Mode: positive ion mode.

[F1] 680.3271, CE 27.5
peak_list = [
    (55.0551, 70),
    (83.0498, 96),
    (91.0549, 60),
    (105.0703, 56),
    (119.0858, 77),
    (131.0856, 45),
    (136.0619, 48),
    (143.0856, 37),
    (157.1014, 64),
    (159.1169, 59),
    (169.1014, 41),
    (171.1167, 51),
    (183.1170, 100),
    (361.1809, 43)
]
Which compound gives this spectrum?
Fragments: 183.1170 C14H15+, 119.0858 C9H11+, 83.0498 C5H7O+, 55.0551 C4H7+. Best ion formula, uncertain: C34H50NO13+.

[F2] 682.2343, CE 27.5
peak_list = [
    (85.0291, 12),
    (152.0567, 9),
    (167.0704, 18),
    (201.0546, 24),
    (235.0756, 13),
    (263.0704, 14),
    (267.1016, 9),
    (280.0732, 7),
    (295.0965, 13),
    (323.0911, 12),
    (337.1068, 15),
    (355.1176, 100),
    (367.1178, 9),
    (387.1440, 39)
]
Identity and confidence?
Main product ions: 387.1440 C21H23O7+, 355.1176 C20H19O6+, 295.0965 C18H15O4+, 263.0704 C17H11O3+, 201.0546 C12H9O3+, 167.0704 C9H11O3+. C31H40NO16+; most likely C31H36O16 as [M+NH4]+. No structure assigned.

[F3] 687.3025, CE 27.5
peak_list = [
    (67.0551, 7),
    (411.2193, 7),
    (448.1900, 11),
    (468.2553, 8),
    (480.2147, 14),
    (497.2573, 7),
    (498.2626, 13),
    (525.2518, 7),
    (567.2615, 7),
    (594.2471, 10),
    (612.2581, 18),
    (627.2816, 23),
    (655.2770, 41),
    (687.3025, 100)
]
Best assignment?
Best ion formula, uncertain: C37H43N4O9+. This spectrum alone may not be enough to confirm it.

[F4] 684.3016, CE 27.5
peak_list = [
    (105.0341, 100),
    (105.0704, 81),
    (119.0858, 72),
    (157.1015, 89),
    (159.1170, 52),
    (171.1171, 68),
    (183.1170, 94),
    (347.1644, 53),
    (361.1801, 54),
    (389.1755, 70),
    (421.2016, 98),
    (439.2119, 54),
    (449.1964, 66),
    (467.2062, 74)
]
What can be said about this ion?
Fragment formulas: 421.2016 C26H29O5+, 183.1170 C14H15+, 105.0341 C7H5O+. Best ion formula, uncertain: C36H46NO12+.

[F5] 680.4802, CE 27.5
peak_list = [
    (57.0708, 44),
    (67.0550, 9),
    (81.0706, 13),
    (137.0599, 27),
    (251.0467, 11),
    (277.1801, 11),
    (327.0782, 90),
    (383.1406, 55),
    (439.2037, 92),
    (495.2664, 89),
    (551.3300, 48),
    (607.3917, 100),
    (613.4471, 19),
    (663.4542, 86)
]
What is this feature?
Peaks explained: 607.3917 C38H56O4P+, 495.2664 C30H40O4P+, 439.2037 C26H32O4P+, 327.0782 C18H16O4P+. [M+NH4]+ of C42H63O4P; best candidate, uncertain: Tris(2,4-di-tert-butylphenyl)phosphate, CC(C)(C)c1ccc(OP(=O)(Oc2ccc(C(C)(C)C)cc2C(C)(C)C)Oc2ccc(C(C)(C)C)cc2C(C)(C)C)c(C(C)(C)C)c1.
Candidates for C42H63O4P [M+NH4]+, with the chance of each: Tris(2,4-di-tert-butylphenyl)phosphate, CC(C)(C)c1ccc(OP(=O)(Oc2ccc(C(C)(C)C)cc2C(C)(C)C)Oc2ccc(C(C)(C)C)cc2C(C)(C)C)c(C(C)(C)C)c1, p=69%; something else, p=31%

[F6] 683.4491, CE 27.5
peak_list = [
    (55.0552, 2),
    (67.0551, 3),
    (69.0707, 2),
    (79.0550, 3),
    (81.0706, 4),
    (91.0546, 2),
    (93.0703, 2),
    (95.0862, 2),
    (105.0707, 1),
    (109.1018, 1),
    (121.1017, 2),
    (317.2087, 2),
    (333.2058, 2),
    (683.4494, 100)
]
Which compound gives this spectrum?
Assigned ions: 81.0706 C6H9+, 79.0550 C6H7+, 67.0551 C5H7+. C39H64NaO8+; most likely C39H64O8 as [M+Na]+. No structure assigned.

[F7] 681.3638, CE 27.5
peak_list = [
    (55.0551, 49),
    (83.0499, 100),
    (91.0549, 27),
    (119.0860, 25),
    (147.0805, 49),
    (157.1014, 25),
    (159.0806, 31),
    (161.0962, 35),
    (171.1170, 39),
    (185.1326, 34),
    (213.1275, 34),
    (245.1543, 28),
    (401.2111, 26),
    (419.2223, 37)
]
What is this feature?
Assigned ions: 419.2223 C27H31O4+, 171.1170 C13H15+, 161.0962 C11H13O+, 147.0805 C10H11O+, 83.0499 C5H7O+, 55.0551 C4H7+. Best ion formula, uncertain: C39H53O10+.

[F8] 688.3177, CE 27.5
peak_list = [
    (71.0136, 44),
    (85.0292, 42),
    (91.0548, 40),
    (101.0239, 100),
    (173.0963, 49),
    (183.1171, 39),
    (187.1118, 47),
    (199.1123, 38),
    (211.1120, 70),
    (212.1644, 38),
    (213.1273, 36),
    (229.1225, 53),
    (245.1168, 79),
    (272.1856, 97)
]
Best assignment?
Peaks explained: 272.1856 C14H26NO4+, 211.1120 C15H15O+, 101.0239 C4H5O3+. Best ion formula, uncertain: C32H50NO15+.

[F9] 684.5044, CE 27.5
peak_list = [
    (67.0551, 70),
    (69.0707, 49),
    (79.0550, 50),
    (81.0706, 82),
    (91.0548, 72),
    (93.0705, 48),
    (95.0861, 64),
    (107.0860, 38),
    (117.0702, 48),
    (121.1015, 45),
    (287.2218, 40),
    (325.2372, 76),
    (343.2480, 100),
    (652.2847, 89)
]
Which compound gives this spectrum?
Main product ions: 343.2480 C19H35O5+, 325.2372 C19H33O4+, 91.0548 C7H7+, 81.0706 C6H9+. Best ion formula, uncertain: C38H70NO9+.

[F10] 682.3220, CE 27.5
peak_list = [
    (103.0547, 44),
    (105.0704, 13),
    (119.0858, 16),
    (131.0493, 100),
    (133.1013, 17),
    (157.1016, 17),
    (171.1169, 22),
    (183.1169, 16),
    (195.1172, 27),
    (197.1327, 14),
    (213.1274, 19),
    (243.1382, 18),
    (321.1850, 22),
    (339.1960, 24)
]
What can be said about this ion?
Main product ions: 195.1172 C15H15+, 131.0493 C9H7O+, 103.0547 C8H7+. Best ion formula, uncertain: C37H48NO11+.
Candidates for C37H44O11 [M+NH4]+, with the chance of each: taxinine B, C=C1C(OC(=O)C=Cc2ccccc2)CC(OC(C)=O)C2(C)C(OC(C)=O)C(OC(C)=O)C3=C(C)C(=O)CC(C(OC(C)=O)C12)C3(C)C, p=20%; CC(=O)OC1CC2C(OC(C)=O)C=C3CC(C)(C(=O)C(OC(C)=O)C(=C1C)C2(C)C)C(OC(C)=O)CC3OC(=O)C=Cc1ccccc1, p=4%; something else, p=76%

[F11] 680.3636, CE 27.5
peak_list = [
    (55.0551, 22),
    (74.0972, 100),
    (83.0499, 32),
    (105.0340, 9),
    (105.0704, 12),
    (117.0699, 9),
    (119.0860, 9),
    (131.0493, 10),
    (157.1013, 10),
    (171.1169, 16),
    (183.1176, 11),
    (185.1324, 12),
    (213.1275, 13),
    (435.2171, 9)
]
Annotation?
Fragments: 83.0499 C5H7O+, 55.0551 C4H7+. Best ion formula, uncertain: C35H54NO12+.

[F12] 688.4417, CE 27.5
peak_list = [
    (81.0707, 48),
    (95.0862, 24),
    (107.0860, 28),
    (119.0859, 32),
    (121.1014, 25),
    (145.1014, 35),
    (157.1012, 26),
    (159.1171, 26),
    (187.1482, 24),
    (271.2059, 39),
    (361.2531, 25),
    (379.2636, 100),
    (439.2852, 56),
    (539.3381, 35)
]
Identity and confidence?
Best ion formula, uncertain: C39H62NO9+.

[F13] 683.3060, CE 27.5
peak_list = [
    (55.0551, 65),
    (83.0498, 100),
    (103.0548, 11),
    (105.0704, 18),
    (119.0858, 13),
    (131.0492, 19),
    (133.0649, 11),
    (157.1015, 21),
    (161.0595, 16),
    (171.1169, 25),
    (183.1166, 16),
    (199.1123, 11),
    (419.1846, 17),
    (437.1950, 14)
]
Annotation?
Peaks explained: 171.1169 C13H15+, 83.0498 C5H7O+, 55.0551 C4H7+. C37H47O12+; most likely C37H46O12 as [M+H]+. No structure assigned.

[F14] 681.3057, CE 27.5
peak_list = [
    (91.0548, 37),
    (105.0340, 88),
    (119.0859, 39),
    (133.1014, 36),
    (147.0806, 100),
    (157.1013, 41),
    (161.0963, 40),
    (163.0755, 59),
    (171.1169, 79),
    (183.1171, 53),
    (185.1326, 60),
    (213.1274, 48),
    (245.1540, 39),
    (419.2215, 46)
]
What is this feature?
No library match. Ranked ion formulas (unconfirmed): C41H45O9+ 0.69. Top candidate: [M+H]+ of C41H44O9. Assuming C41H45O9+: assigned ions: 171.1169 C13H15+, 147.0806 C10H11O+, 105.0340 C7H5O+.

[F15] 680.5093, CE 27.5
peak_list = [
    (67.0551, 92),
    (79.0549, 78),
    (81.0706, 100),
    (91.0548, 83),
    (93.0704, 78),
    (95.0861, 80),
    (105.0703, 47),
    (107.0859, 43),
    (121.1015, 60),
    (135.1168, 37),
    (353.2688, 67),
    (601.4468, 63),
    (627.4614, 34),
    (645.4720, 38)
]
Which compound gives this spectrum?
Fragments: 91.0548 C7H7+, 81.0706 C6H9+, 67.0551 C5H7+. Best ion formula, uncertain: C39H70NO8+.

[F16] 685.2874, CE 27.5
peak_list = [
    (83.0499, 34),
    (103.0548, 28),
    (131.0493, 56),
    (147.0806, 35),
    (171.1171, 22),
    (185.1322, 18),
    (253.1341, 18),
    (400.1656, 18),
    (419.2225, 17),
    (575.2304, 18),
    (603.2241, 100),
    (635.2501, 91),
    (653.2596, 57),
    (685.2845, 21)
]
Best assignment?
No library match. No confident formula. Fragments with one fitting formula: 171.1171 C13H15+, 103.0548 C8H7+, 83.0499 C5H7O+.

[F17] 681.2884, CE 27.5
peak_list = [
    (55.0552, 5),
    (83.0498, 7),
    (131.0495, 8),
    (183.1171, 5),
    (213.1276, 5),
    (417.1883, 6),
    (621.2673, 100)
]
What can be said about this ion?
Peaks explained: 621.2673 C33H42NaO10+, 417.1883 C21H30NaO7+, 183.1171 C14H15+, 131.0495 C9H7O+, 83.0498 C5H7O+, 55.0552 C4H7+. Best ion formula, uncertain: C35H46NaO12+.

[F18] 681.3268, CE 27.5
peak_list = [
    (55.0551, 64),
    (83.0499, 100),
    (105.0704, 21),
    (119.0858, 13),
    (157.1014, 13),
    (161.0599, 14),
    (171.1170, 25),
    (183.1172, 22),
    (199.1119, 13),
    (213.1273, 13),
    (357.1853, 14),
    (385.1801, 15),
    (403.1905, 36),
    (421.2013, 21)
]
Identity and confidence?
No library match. No confident formula. Fragments with one fitting formula: 171.1170 C13H15+, 105.0704 C8H9+, 83.0499 C5H7O+.

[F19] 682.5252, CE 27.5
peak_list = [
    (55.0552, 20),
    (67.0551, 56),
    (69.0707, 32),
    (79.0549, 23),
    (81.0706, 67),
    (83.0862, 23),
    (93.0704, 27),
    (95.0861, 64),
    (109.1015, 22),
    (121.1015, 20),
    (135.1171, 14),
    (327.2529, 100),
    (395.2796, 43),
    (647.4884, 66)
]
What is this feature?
Best ion formula, uncertain: C39H72NO8+.

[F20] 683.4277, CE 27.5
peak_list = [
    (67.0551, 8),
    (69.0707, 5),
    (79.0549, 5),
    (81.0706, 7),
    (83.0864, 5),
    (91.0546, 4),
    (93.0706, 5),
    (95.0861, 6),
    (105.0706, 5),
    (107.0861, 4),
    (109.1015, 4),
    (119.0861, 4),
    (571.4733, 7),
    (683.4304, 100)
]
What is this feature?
Peaks explained: 81.0706 C6H9+, 67.0551 C5H7+. Best ion formula, uncertain: C42H60NaO6+.

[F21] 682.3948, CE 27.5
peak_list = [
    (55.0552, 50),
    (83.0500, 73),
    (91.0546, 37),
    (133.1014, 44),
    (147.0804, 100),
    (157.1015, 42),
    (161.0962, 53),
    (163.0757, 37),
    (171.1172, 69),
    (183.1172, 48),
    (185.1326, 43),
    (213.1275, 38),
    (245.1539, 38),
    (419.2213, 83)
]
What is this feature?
Main product ions: 183.1172 C14H15+, 171.1172 C13H15+, 161.0962 C11H13O+, 147.0804 C10H11O+, 83.0500 C5H7O+, 55.0552 C4H7+. Best ion formula, uncertain: C39H56NO9+.

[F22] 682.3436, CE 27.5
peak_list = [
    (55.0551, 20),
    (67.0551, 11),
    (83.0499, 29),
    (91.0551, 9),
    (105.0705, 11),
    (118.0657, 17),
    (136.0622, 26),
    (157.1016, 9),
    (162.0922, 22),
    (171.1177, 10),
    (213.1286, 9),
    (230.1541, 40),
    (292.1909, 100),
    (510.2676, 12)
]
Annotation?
Peaks explained: 292.1909 C17H26NO3+, 230.1541 C15H20NO+, 162.0922 C10H12NO+, 105.0705 C8H9+, 83.0499 C5H7O+, 55.0551 C4H7+. Best ion formula, uncertain: C34H52NO13+.

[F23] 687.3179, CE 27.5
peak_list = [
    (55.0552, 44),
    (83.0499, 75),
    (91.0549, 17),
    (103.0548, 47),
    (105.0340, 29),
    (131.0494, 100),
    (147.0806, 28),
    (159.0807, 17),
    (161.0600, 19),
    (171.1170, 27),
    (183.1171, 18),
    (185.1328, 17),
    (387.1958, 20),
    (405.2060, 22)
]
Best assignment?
Fragments: 147.0806 C10H11O+, 131.0494 C9H7O+, 105.0340 C7H5O+, 103.0548 C8H7+, 83.0499 C5H7O+, 55.0552 C4H7+. [M+H]+ of C40H46O10; a weak lead is 1-O-Deacetyl-1-O-benzoylohchinolide B, CC=C(C)C(=O)OC1C2OCC3(C)C(OC(C)=O)CC(OC(=O)c4ccccc4)C(C)(C23)C2CC(=O)OC3CC(c4ccoc4)C(C)=C3C12C or something close to it.
Candidates for C40H46O10 [M+H]+, with the chance of each: 1-O-Deacetyl-1-O-benzoylohchinolide B, CC=C(C)C(=O)OC1C2OCC3(C)C(OC(C)=O)CC(OC(=O)c4ccccc4)C(C)(C23)C2CC(=O)OC3CC(c4ccoc4)C(C)=C3C12C, p=10%; 1-O-Deacetyl-1-O-tigloylohchinolide A, CC=C(C)C(=O)OC1CC(OC(C)=O)C2(C)COC3C(OC(=O)c4ccccc4)C4(C)C5=C(C)C(c6ccoc6)CC5OC(=O)CC4C1(C)C32, p=5%; something else, p=85%

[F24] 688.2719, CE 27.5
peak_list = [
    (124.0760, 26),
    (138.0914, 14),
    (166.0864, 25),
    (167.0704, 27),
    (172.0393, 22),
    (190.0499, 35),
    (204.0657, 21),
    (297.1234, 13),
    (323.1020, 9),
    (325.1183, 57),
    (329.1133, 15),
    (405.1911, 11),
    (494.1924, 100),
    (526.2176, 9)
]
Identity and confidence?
Assigned ions: 494.1924 C26H28N3O7+, 325.1183 C18H17N2O4+. Best ion formula, uncertain: C33H42N3O13+.

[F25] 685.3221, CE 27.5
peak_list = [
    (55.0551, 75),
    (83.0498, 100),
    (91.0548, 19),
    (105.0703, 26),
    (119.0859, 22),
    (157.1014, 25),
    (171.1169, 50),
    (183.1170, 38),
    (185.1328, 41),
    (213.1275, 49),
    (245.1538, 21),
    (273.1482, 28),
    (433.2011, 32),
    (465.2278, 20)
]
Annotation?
Assigned ions: 171.1169 C13H15+, 83.0498 C5H7O+, 55.0551 C4H7+. C37H49O12+; most likely C37H48O12 as [M+H]+. No structure assigned.

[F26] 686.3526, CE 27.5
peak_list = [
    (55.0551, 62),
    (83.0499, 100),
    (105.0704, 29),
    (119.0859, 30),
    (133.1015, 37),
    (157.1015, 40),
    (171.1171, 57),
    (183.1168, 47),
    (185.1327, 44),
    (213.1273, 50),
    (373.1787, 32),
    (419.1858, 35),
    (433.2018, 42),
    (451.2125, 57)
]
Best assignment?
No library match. No confident formula. Fragments with one fitting formula: 171.1171 C13H15+, 157.1015 C12H13+, 83.0499 C5H7O+.

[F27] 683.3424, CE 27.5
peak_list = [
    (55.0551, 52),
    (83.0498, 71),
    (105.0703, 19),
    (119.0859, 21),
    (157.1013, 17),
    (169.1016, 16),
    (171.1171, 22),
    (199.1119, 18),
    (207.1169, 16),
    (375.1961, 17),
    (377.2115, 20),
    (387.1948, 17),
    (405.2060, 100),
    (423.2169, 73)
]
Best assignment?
Peaks explained: 423.2169 C26H31O5+, 405.2060 C26H29O4+, 83.0498 C5H7O+, 55.0551 C4H7+. Best ion formula, uncertain: C38H51O11+.

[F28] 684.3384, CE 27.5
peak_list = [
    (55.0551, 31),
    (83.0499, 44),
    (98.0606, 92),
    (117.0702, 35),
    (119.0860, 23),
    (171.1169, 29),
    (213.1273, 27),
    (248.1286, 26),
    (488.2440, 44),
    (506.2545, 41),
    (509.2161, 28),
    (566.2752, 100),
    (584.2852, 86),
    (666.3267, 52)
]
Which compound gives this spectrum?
Best ion formula, uncertain: C37H50NO11+.

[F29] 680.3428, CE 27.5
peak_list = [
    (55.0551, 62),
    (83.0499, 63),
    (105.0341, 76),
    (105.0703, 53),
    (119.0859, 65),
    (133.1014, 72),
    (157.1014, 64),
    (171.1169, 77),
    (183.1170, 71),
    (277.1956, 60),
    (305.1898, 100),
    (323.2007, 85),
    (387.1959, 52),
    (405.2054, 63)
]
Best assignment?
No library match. No confident formula. Fragments with one fitting formula: 171.1169 C13H15+, 133.1014 C10H13+, 119.0859 C9H11+.

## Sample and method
Study organism: Melia azedarach
Acquired on: Q Exactive
Study: Reference metabolome of Melia azedarach, several tissues, redundant spectra removed
